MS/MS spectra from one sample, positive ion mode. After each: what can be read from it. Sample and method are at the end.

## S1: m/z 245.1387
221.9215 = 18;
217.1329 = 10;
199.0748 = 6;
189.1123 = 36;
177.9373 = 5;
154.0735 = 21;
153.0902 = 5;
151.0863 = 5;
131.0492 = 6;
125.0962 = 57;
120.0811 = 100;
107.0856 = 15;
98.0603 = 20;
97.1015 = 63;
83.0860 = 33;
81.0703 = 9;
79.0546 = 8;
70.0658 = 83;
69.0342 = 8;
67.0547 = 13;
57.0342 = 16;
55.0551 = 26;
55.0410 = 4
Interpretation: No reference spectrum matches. No confident formula. Precursor loses C6H10O5 to 83.0860. By mass alone: 125.0962 C8H13O+, 120.0811 C8H10N+, 107.0856 C8H11+, 98.0603 C5H8NO+, 97.1015 C7H13+, 83.0860 C6H11+, 81.0703 C6H9+, 79.0546 C6H7+, 70.0658 C4H8N+, 67.0547 C5H7+. Possible markers: 120.0811 (phenylalanine immonium), 70.0658 (proline immonium). Elutes at 2.6 min.

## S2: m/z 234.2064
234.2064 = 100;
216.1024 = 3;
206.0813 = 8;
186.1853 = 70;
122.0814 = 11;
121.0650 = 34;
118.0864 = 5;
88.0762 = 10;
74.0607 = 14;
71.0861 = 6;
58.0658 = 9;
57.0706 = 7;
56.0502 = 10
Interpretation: Best ion formula, uncertain: C12H28NO3+. Elutes at 2.6 min.
Chance of each structure for C12H28NO3 [M]+: CCCCCCCC[N+](O)(CCO)CCO (in silico) 7% | CCCCCCCC[N+](CO)(CO)CCO (in silico) 3% | something else 90%
Peak assignments: 234.2064: precursor | 186.1853: C11H24NO+ loss of CH4O2 | 122.0814: C4H12NO3+ | 118.0864: C5H12NO2+ | 88.0762: C4H10NO+ | 74.0607: C3H8NO+ | 71.0861: C5H11+ | 58.0658: C3H8N+ | 57.0706: C4H9+ | 56.0502: C3H6N+

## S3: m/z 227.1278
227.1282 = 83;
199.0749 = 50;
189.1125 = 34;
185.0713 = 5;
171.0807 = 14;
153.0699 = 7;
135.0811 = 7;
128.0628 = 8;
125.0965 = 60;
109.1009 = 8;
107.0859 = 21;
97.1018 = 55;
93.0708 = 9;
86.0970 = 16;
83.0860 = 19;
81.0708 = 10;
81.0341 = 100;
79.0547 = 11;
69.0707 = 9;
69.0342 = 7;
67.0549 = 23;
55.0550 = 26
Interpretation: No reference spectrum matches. No confident formula. Precursor loses C6H10O4 to 81.0708. By mass alone: 135.0811 C9H11O+, 125.0965 C8H13O+, 107.0859 C8H11+, 97.1018 C7H13+, 86.0970 C5H12N+, 83.0860 C6H11+, 81.0341 C5H5O+, 79.0547 C6H7+. Possible markers: 86.0970 (leucine or isoleucine immonium). Elutes at 2.6 min.

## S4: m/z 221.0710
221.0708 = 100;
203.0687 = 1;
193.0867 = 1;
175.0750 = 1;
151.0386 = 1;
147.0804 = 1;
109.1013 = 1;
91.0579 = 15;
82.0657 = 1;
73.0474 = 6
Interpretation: Best ion formula, uncertain: C14H9N2O+. Elutes at 2.7 min.

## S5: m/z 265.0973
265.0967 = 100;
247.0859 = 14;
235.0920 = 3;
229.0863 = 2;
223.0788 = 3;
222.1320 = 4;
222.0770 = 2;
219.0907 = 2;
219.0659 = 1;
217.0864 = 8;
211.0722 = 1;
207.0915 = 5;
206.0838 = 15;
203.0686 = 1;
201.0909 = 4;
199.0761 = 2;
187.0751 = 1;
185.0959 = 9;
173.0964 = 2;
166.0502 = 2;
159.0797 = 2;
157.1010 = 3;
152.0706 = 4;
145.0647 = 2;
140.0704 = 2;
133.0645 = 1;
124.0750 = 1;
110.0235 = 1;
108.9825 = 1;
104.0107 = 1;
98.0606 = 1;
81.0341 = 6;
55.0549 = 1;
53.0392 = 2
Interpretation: C16H13N2O2+; most likely C16H12N2O2 as [M+H]+. No structure assigned. Elutes at 2.7 min.

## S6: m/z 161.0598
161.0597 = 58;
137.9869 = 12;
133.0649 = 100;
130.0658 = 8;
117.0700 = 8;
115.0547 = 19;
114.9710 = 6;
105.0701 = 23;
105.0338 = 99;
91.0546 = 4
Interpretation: C10H9O2+; most likely C10H8O2 as [M+H]+. No structure assigned. Elutes at 2.6 min.
Peak assignments: 161.0597: precursor | 133.0649: C9H9O+ loss of CO | 117.0700: C9H9+ loss of CO2 | 115.0547: C9H7+ loss of CH2O2 | 105.0701: C8H9+ loss of C2O2 | 105.0338: C7H5O+ loss of C3H4O | 91.0546: C7H7+ loss of C3H2O2

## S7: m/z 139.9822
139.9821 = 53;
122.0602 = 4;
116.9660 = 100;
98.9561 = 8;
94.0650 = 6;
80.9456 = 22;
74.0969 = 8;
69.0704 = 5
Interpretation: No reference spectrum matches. No confident formula. Elutes at 2.7 min.

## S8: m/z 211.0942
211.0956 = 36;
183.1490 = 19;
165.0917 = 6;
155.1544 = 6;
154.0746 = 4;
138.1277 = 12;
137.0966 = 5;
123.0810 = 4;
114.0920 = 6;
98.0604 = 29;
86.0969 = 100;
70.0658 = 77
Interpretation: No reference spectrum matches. No confident formula. By mass alone: 70.0658 C4H8N+. Possible markers: 70.0658 (proline immonium). Elutes at 2.7 min.

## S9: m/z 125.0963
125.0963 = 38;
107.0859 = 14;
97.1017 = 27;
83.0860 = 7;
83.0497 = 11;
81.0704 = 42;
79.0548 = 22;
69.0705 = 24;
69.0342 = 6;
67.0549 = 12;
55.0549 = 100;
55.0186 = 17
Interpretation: C8H13O+; most likely C8H12O as [M+H]+. No structure assigned. Elutes at 2.7 min.
Peak assignments: 125.0963: precursor | 107.0859: C8H11+ loss of H2O | 97.1017: C7H13+ loss of CO | 83.0860: C6H11+ loss of C2H2O | 83.0497: C5H7O+ loss of C3H6 | 81.0704: C6H9+ loss of C2H4O | 79.0548: C6H7+ loss of C2H6O | 69.0705: C5H9+ loss of C3H4O | 69.0342: C4H5O+ loss of C4H8 | 67.0549: C5H7+ loss of C3H6O | 55.0549: C4H7+ loss of C4H6O | 55.0186: C3H3O+ loss of C5H10

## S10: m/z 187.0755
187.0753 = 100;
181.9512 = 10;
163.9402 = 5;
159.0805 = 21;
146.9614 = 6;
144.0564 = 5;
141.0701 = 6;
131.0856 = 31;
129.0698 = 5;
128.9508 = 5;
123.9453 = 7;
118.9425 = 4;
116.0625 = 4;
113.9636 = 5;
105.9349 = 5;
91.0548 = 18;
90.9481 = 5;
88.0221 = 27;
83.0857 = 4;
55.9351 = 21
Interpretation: Best ion formula, uncertain: C12H11O2+. Elutes at 2.6 min.

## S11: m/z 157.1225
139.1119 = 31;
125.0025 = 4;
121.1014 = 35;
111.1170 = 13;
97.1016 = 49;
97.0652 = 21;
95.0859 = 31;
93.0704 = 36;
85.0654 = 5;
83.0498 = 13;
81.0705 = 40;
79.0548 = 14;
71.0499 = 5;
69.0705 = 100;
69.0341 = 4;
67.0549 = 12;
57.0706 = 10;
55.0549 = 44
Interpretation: [M+H]+ of C9H16O2; a weak lead is Delta-nonalactone, CCCCC1CCCC(=O)O1 or something close to it. Class: Lactones. Elutes at 2.8 min.
Chance of each structure for C9H16O2 [M+H]+: Delta-nonalactone, CCCCC1CCCC(=O)O1 28% | -Nonanolactone, CCCCCC1CCC(=O)O1 14% | 3-Methyl-4-octanolide, CCCCC1OC(=O)CC1C 5% | 4-Hydroxynonenal, CCCCCC(O)C=CC=O 3% | something else 50%
Peak assignments: 139.1119: C9H15O+ loss of H2O | 121.1014: C9H13+ loss of 2 H2O | 111.1170: C8H15+ loss of CH2O2 | 97.1016: C7H13+ loss of C2H4O2 | 97.0652: C6H9O+ loss of C3H8O | 95.0859: C7H11+ loss of C2H6O2 | 93.0704: C7H9+ loss of C2H8O2 | 85.0654: C5H9O+ loss of C4H8O | 83.0498: C5H7O+ loss of C4H10O | 81.0705: C6H9+ loss of C3H8O2 | 79.0548: C6H7+ loss of C3H10O2 | 71.0499: C4H7O+ loss of C5H10O | 69.0705: C5H9+ loss of C4H8O2 | 69.0341: C4H5O+ loss of C5H12O | 67.0549: C5H7+ loss of C4H10O2 | 57.0706: C4H9+ | 55.0549: C4H7+

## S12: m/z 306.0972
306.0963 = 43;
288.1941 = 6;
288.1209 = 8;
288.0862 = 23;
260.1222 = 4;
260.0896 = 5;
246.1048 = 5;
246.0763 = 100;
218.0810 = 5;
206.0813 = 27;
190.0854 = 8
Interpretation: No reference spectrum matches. No confident formula. Precursor loses H2O to 288.0862, C2H4O2 to 246.0763. Elutes at 2.6 min.

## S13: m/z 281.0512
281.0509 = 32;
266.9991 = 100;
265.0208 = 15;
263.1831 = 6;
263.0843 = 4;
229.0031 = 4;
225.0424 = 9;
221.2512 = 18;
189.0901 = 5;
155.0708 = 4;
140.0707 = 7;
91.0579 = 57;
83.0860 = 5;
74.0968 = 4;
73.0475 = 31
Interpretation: Reads as siloxane background ion. Elutes at 2.6 min.

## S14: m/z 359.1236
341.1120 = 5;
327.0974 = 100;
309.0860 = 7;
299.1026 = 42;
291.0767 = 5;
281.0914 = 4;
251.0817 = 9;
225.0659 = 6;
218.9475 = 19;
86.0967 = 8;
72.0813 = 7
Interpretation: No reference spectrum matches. No confident formula. Precursor loses CH4O to 327.0974, C2H4O2 to 299.1026. By mass alone: 86.0967 C5H12N+, 72.0813 C4H10N+. Elutes at 2.7 min.

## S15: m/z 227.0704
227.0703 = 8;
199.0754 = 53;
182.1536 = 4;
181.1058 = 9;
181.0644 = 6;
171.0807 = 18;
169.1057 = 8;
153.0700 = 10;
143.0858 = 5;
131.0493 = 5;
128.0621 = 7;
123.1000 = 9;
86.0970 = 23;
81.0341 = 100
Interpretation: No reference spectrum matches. No confident formula. Precursor loses CO to 199.0754. By mass alone: 86.0970 C5H12N+, 81.0341 C5H5O+. Possible markers: 86.0970 (leucine or isoleucine immonium). Elutes at 2.7 min.

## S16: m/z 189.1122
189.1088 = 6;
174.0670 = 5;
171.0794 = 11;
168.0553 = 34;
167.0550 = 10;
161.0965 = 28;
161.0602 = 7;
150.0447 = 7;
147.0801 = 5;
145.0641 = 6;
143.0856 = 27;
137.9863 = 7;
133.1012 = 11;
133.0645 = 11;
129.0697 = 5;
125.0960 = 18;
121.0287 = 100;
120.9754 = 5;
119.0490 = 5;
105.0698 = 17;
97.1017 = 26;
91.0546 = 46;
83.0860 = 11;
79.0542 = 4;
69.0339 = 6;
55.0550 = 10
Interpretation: C9H17O4+; most likely C9H16O4 as [M+H]+. No structure assigned. Some main peaks are unassigned, so the spectrum may be mixed. Elutes at 2.7 min.

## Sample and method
The study covers: Botrytis cinerea, Bacillus subtilis
Acquired on: Q Exactive HF
Method: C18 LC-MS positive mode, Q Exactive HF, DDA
Title: Botrytis-Bacillus - Interaction
